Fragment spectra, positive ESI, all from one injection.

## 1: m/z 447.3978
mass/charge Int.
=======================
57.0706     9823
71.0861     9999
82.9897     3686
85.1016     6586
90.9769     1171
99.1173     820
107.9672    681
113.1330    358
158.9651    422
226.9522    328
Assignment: Ion C26H56O3P+, likely [M+H]+ of C26H55O3P; structure open. Confidence 0.87. Observed at 3.5 min.
Chance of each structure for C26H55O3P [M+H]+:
  ditridecyl hydrogen phosphite, CCCCCCCCCCCCCOP(O)OCCCCCCCCCCCCC: 30%
  bis(11-methyldodecyl) hydrogen phosphite, CC(C)CCCCCCCCCCOP(O)OCCCCCCCCCCC(C)C: 7%
  octyl bis(3,5,5-trimethylhexyl) phosphite, CCCCCCCCOP(OCCC(C)CC(C)(C)C)OCCC(C)CC(C)(C)C: 4%
  decyl dioctyl phosphite, CCCCCCCCCCOP(OCCCCCCCC)OCCCCCCCC: 4%
  CC(C)CCCCCCCOP(OCCCCCC(C)C)OCCCCCC(C)C (in silico): 3%
  something else: 52%

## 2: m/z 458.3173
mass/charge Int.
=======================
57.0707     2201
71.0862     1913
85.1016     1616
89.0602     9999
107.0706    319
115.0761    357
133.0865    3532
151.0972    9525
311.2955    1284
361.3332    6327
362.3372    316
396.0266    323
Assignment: Fragments: 151.0972 C6H15O4+, 89.0602 C4H9O2+. [M+NH4]+ of C21H44O7S; a weak lead is 2-[2-(2-pentadecoxyethoxy)ethoxy]ethyl hydrogen sulfate, CCCCCCCCCCCCCCCOCCOCCOCCOS(=O)(=O)O or something close to it. Confidence 0.69. Observed at 3.5 min.
Chance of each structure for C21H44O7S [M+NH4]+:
  2-[2-(2-pentadecoxyethoxy)ethoxy]ethyl hydrogen sulfate, CCCCCCCCCCCCCCCOCCOCCOCCOS(=O)(=O)O: 69%
  something else: 31%

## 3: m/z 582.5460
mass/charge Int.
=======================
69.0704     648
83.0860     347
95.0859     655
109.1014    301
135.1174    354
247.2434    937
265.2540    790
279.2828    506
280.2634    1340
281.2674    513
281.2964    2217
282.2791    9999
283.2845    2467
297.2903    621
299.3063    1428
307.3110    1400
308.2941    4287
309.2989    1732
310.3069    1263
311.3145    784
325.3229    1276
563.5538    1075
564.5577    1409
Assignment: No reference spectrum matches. Formula: undetermined. Low-mass fragments fit 95.0859 C7H11+, 69.0704 C5H9+. Observed at 3.6 min.

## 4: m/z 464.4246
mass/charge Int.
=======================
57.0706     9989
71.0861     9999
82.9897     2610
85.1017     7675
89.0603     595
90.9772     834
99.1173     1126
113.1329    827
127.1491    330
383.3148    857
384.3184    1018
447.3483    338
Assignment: Best ion formula, uncertain: C26H59NO3P+. Another ion of the same compound would help confirm this. Confidence 0.86. Observed at 3.5 min.

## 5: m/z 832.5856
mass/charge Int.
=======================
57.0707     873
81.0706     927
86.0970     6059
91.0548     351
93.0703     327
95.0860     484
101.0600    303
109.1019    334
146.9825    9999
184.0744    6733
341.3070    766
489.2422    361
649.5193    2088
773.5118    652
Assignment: Fragment formulas: 146.9825 C2H5NaO4P+, 86.0970 C5H12N+, 81.0706 C6H9+. Ion C46H84NNaO8P+, likely [M+Na]+ of C46H84NO8P; structure open. Confidence 0.83. Observed at 3.5 min.

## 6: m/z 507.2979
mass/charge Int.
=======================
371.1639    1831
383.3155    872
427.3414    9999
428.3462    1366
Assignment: [M+Na]+ of C23H48O8S; a weak lead is CCCCCCCCCCCCCCCOCCOCCOCCOCCOS(=O)(=O)O or something close to it. Confidence 0.67. Observed at 3.5 min.
Chance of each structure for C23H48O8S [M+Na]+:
  CCCCCCCCCCCCCCCOCCOCCOCCOCCOS(=O)(=O)O: 67%
  something else: 33%

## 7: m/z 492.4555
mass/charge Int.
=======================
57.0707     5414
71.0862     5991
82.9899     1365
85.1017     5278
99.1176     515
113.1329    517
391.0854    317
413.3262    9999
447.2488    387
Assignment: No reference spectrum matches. Formula: undetermined. Low-mass fragments fit 113.1329 C8H17+, 99.1176 C7H15+, 85.1017 C6H13+, 71.0862 C5H11+, 57.0707 C4H9+. Observed at 3.5 min.

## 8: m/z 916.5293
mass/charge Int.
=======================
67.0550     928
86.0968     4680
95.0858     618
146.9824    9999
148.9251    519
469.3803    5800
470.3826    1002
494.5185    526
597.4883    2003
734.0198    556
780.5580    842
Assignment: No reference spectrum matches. Formula: undetermined. Low-mass fragments fit 95.0858 C7H11+, 86.0968 C5H12N+, 67.0550 C5H7+. Observed at 3.6 min.

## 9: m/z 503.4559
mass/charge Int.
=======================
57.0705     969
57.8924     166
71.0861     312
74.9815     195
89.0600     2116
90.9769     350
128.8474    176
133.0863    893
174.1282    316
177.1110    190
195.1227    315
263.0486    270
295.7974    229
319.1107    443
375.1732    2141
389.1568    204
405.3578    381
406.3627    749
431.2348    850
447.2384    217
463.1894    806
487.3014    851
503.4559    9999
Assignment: The ion is C30H60N2NaO2+. Another ion of the same compound would help confirm this. Observed at 3.6 min.

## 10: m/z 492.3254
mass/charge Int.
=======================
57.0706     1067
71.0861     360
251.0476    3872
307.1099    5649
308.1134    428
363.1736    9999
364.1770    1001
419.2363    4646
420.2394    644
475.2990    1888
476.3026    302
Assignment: Assigned ions: 363.1736 C20H28O4P+, 307.1099 C16H20O4P+. [M+NH4]+ of C28H43O4P; best candidate, uncertain: bis(2,4-ditert-butylphenyl) hydrogen phosphate, CC(C)(C)c1ccc(OP(=O)(O)Oc2ccc(C(C)(C)C)cc2C(C)(C)C)c(C(C)(C)C)c1. Confidence 0.64. Observed at 3.6 min.
Chance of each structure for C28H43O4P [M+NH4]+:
  bis(2,4-ditert-butylphenyl) hydrogen phosphate, CC(C)(C)c1ccc(OP(=O)(O)Oc2ccc(C(C)(C)C)cc2C(C)(C)C)c(C(C)(C)C)c1: 64%
  bis(2,6-ditert-butylphenyl) hydrogen phosphate, CC(C)(C)c1cccc(C(C)(C)C)c1OP(=O)(O)Oc1c(C(C)(C)C)cccc1C(C)(C)C: 4%
  bis(3,5-ditert-butylphenyl) hydrogen phosphate, CC(C)(C)c1cc(OP(=O)(O)Oc2cc(C(C)(C)C)cc(C(C)(C)C)c2)cc(C(C)(C)C)c1: 3%
  something else: 29%

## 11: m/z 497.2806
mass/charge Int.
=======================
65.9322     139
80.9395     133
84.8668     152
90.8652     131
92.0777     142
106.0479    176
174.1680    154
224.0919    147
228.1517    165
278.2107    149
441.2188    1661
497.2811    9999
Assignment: Ion C28H43NaO4P+, likely [M+Na]+ of C28H43O4P; structure open. Class: Organic phosphoric acids and derivatives. Another ion of the same compound would help confirm this. Confidence 0.85. Observed at 3.6 min.

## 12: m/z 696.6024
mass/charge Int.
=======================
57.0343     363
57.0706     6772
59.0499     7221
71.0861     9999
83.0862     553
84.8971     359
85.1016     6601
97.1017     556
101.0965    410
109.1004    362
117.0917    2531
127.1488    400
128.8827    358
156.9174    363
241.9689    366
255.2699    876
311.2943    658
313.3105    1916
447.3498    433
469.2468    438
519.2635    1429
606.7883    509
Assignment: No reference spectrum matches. Formula: undetermined. Low-mass fragments fit 117.0917 C6H13O2+, 85.1016 C6H13+, 71.0861 C5H11+, 59.0499 C3H7O+, 57.0706 C4H9+. Observed at 3.6 min.

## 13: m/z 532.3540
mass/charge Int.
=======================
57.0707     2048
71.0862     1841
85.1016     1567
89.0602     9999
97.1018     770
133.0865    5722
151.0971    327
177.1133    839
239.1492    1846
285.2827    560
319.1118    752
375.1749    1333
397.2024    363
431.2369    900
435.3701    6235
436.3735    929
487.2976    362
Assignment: [M+NH4]+ of C24H50O9S; a weak lead is CCCCCCCCCCCCCCOCCOCCOCCOCCOCCOS(=O)(=O)O or something close to it. Confidence 0.70. Observed at 3.5 min.
Chance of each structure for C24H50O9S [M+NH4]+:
  CCCCCCCCCCCCCCOCCOCCOCCOCCOCCOS(=O)(=O)O: 70%
  something else: 30%

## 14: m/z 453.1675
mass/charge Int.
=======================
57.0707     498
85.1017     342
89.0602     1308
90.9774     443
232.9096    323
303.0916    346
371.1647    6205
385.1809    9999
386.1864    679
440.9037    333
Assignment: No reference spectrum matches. Ranked ion formulas (unconfirmed): C20H31NaO8P+ 0.26. Low-mass fragments fit 89.0602 C4H9O2+. Observed at 3.5 min.

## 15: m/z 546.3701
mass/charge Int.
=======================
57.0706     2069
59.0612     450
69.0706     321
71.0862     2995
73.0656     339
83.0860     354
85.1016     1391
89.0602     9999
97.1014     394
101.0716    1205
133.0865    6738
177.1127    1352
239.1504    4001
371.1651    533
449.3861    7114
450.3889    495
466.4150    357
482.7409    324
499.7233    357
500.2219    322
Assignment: Fragments: 449.3861 C25H53O6+, 89.0602 C4H9O2+. Likely CCCCCCCCCCCCCCCOCCOCCOCCOCCOCCOS(=O)(=O)O or a close isomer (C25H52O9S, [M+NH4]+). Confidence 0.71. Observed at 3.5 min.
Chance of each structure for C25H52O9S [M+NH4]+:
  CCCCCCCCCCCCCCCOCCOCCOCCOCCOCCOS(=O)(=O)O: 71%
  something else: 29%

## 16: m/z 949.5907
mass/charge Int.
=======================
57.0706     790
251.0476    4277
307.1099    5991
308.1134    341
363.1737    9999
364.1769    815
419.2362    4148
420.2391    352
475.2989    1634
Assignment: Best ion formula, uncertain: C56H87O8P2+. Confidence 0.68. Observed at 3.6 min.
Chance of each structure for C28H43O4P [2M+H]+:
  bis(2,4-ditert-butylphenyl) hydrogen phosphate, CC(C)(C)c1ccc(OP(=O)(O)Oc2ccc(C(C)(C)C)cc2C(C)(C)C)c(C(C)(C)C)c1: 30%
  something else: 70%
